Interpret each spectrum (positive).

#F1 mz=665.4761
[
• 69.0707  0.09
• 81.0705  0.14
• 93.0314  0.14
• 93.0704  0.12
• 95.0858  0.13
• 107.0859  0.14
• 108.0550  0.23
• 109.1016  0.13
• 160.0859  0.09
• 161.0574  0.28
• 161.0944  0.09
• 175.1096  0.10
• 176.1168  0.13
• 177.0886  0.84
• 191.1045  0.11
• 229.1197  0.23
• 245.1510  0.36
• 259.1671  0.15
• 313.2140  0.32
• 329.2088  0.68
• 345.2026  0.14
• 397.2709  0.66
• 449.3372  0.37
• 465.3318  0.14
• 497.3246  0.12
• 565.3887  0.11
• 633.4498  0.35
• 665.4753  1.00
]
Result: Low-mass fragments fit 109.1016 C8H13+, 107.0859 C8H11+, 95.0858 C7H11+, 93.0704 C7H9+, 81.0705 C6H9+. RT = 7.5 min

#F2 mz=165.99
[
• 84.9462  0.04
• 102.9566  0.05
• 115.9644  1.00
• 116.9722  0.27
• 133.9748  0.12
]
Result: Likely inorganic or metal-containing ion. Estimated probability 0.80. RT = 7.6 min

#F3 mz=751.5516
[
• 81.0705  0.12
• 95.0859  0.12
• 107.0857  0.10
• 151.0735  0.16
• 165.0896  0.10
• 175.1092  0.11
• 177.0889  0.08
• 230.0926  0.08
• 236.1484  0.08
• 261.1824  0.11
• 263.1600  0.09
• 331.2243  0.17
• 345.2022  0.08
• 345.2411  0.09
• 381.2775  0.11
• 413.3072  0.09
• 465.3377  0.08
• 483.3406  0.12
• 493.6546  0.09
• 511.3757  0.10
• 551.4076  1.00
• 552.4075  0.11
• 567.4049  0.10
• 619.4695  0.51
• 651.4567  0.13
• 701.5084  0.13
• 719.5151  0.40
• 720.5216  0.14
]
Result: Low-mass fragments fit 107.0857 C8H11+, 95.0859 C7H11+. RT = 7.6 min

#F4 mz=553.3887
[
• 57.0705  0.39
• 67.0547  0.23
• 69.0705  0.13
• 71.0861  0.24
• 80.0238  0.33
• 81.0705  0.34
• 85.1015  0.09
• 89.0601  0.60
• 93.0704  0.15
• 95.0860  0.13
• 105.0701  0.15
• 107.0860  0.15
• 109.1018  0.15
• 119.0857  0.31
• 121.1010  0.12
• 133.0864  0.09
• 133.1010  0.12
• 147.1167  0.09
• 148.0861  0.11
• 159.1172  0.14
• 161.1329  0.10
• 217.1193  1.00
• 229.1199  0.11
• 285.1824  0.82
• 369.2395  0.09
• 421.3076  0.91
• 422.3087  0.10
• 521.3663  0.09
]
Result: Low-mass fragments fit 119.0857 C9H11+, 107.0860 C8H11+, 105.0701 C8H9+, 93.0704 C7H9+, 89.0601 C4H9O2+, 81.0705 C6H9+, 71.0861 C5H11+, 67.0547 C5H7+. RT = 7.6 min

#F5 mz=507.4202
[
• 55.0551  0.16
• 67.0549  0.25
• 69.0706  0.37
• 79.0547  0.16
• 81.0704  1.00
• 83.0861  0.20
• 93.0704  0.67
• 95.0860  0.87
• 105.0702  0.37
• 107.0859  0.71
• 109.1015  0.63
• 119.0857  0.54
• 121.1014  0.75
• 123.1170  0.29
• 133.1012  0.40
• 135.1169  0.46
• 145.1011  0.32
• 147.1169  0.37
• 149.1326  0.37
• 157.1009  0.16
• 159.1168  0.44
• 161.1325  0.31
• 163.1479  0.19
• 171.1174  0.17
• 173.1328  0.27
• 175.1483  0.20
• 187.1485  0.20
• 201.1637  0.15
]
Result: Low-mass fragments fit 159.1168 C12H15+, 147.1169 C11H15+, 119.0857 C9H11+, 109.1015 C8H13+, 107.0859 C8H11+, 95.0860 C7H11+, 93.0704 C7H9+, 81.0704 C6H9+. RT = 7.6 min

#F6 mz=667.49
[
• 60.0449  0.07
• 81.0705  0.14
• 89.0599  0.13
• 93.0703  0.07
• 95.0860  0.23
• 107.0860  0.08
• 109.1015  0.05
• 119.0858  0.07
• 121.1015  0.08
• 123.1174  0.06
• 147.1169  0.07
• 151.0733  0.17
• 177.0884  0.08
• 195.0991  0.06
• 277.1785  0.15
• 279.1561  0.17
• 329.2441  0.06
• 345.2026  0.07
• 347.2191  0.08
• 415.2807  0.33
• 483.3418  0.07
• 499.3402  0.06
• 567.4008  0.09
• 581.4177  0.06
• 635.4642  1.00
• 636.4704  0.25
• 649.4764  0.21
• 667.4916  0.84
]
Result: Low-mass fragments fit 147.1169 C11H15+, 119.0858 C9H11+, 107.0860 C8H11+, 95.0860 C7H11+, 93.0703 C7H9+, 89.0599 C4H9O2+, 81.0705 C6H9+, 60.0449 C2H6NO+. RT = 7.6 min

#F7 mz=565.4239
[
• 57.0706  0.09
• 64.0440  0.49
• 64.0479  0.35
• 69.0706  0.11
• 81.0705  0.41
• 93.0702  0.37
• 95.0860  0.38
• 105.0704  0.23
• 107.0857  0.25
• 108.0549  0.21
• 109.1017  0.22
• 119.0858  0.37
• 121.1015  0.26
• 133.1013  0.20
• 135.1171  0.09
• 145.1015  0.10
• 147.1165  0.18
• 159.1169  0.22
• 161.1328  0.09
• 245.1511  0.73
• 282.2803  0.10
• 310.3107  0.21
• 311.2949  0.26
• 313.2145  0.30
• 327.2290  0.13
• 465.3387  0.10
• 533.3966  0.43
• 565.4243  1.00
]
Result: Low-mass fragments fit 159.1169 C12H15+, 119.0858 C9H11+, 109.1017 C8H13+, 107.0857 C8H11+, 105.0704 C8H9+, 95.0860 C7H11+, 93.0702 C7H9+, 81.0705 C6H9+. RT = 7.6 min

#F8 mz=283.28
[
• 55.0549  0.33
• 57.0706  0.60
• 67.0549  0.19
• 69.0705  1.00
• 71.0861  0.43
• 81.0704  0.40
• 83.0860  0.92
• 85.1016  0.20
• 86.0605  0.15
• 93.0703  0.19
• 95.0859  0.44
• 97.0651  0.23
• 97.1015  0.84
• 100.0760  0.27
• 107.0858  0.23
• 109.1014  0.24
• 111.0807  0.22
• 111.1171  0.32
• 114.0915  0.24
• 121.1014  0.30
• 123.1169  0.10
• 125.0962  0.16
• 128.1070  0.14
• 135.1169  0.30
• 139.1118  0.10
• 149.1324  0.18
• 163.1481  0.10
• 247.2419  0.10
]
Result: Low-mass fragments fit 83.0860 C6H11+, 81.0704 C6H9+, 71.0861 C5H11+, 69.0705 C5H9+, 67.0549 C5H7+. RT = 7.5 min

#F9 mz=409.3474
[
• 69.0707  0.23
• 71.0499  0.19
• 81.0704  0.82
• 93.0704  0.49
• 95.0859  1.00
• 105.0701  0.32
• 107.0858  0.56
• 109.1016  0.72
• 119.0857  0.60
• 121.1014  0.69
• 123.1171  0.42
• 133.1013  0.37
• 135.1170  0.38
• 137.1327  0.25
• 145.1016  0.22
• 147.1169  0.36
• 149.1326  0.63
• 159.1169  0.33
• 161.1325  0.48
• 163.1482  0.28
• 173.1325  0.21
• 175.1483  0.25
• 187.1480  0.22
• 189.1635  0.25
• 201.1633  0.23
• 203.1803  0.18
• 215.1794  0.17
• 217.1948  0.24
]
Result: Low-mass fragments fit 161.1325 C12H17+, 149.1326 C11H17+, 119.0857 C9H11+, 109.1016 C8H13+, 107.0858 C8H11+, 95.0859 C7H11+, 93.0704 C7H9+, 81.0704 C6H9+. RT = 7.6 min

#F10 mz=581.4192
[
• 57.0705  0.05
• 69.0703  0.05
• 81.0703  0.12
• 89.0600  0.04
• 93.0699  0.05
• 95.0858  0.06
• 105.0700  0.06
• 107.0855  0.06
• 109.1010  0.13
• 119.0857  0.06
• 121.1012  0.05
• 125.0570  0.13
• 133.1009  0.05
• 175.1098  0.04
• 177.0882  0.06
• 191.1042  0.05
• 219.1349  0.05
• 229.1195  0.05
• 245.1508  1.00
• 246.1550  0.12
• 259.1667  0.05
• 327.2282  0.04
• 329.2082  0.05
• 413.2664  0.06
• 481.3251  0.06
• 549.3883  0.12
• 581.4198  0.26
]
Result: Low-mass fragments fit 119.0857 C9H11+, 109.1010 C8H13+, 107.0855 C8H11+, 105.0700 C8H9+, 95.0858 C7H11+, 93.0699 C7H9+, 81.0703 C6H9+, 69.0703 C5H9+. RT = 7.6 min

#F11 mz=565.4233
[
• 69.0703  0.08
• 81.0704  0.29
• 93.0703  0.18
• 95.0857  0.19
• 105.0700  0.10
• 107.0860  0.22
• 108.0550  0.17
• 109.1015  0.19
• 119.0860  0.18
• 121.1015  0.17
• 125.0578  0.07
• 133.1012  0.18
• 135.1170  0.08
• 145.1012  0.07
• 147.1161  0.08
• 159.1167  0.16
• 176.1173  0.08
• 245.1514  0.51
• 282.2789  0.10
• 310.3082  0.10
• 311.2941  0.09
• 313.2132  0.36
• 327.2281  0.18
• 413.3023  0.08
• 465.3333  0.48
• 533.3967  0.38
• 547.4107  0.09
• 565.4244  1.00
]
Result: Low-mass fragments fit 159.1167 C12H15+, 119.0860 C9H11+, 109.1015 C8H13+, 107.0860 C8H11+, 105.0700 C8H9+, 95.0857 C7H11+, 93.0703 C7H9+, 81.0704 C6H9+. RT = 7.5 min

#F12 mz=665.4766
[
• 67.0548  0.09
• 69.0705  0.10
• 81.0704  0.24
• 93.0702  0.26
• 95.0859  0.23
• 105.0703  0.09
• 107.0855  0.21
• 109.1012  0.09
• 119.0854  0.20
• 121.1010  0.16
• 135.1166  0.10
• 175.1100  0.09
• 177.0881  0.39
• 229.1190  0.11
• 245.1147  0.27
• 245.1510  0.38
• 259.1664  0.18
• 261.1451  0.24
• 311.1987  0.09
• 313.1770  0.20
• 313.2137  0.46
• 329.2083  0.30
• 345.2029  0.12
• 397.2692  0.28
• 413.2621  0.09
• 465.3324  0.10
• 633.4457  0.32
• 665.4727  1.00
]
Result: Low-mass fragments fit 119.0854 C9H11+, 109.1012 C8H13+, 107.0855 C8H11+, 105.0703 C8H9+, 95.0859 C7H11+, 93.0702 C7H9+, 81.0704 C6H9+, 69.0705 C5H9+. RT = 7.6 min

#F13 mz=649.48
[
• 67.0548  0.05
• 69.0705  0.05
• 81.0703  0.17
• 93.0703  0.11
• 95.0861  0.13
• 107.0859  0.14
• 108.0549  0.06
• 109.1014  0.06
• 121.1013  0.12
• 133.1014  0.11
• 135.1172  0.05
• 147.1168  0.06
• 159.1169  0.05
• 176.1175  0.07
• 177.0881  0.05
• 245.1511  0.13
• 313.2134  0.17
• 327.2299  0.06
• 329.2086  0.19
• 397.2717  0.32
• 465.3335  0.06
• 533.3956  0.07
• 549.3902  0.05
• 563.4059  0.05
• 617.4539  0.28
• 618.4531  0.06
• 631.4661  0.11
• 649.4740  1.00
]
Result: Low-mass fragments fit 159.1169 C12H15+, 147.1168 C11H15+, 109.1014 C8H13+, 107.0859 C8H11+, 95.0861 C7H11+, 93.0703 C7H9+, 81.0703 C6H9+, 69.0705 C5H9+. RT = 7.6 min

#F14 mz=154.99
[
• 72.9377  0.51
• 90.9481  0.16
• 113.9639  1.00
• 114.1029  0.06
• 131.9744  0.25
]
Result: Likely inorganic or metal-containing ion. Estimated probability 0.80. RT = 7.6 min

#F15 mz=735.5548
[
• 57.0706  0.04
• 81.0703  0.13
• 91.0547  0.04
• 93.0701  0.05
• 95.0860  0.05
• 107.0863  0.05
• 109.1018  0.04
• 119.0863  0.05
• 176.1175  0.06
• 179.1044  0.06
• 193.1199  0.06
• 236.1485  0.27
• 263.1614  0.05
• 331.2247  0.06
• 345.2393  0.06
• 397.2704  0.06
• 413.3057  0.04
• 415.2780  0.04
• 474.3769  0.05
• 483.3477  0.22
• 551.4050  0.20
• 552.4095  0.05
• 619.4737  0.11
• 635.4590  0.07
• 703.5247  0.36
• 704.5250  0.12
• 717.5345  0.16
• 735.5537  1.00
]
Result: Low-mass fragments fit 109.1018 C8H13+, 95.0860 C7H11+, 93.0701 C7H9+, 91.0547 C7H7+, 81.0703 C6H9+. RT = 7.6 min

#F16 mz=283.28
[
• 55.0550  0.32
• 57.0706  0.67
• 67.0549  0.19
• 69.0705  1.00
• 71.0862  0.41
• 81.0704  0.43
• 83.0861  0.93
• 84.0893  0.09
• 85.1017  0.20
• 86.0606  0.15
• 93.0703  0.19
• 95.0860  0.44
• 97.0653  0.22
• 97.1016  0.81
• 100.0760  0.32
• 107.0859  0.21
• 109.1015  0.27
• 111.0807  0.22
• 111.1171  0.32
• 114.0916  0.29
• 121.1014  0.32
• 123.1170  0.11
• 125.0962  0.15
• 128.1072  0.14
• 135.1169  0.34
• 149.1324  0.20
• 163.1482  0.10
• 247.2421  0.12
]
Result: Low-mass fragments fit 83.0861 C6H11+, 81.0704 C6H9+, 71.0862 C5H11+. RT = 7.6 min

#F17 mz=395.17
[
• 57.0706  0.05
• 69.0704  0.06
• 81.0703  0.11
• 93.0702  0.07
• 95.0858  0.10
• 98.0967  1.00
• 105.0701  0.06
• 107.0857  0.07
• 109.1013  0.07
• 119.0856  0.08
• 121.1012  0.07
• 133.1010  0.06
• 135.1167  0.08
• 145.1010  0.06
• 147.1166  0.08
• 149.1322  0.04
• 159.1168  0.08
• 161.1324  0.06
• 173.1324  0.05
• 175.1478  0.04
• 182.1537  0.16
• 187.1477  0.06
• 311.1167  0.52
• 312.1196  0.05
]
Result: Low-mass fragments fit 159.1168 C12H15+, 147.1166 C11H15+, 119.0856 C9H11+, 109.1013 C8H13+, 107.0857 C8H11+, 98.0967 C6H12N+, 95.0858 C7H11+, 81.0703 C6H9+. RT = 7.6 min

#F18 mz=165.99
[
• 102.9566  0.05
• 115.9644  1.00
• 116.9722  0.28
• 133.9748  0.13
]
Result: Likely inorganic or metal-containing ion. Estimated probability 0.80. RT = 7.6 min

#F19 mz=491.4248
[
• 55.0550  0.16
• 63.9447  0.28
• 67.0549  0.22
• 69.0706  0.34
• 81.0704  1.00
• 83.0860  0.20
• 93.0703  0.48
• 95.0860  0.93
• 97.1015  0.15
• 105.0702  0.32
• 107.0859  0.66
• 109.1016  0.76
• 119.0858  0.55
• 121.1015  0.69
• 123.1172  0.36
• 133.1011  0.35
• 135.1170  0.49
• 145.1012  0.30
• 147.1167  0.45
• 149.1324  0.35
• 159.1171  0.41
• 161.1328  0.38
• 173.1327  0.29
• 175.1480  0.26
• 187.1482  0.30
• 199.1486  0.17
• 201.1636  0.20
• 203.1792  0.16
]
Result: Low-mass fragments fit 159.1171 C12H15+, 147.1167 C11H15+, 119.0858 C9H11+, 109.1016 C8H13+, 107.0859 C8H11+, 95.0860 C7H11+, 93.0703 C7H9+, 81.0704 C6H9+. RT = 7.6 min

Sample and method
Source: Euphorbiaceae
MS platform: Q-Exactive Plus
Study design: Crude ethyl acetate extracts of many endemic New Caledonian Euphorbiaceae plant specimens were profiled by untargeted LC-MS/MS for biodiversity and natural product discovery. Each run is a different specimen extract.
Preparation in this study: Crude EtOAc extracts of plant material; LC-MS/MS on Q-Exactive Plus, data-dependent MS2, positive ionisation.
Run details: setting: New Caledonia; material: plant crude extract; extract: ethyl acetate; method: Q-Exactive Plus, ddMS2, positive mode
Study: New Caledonian Euphorbiaceae part2
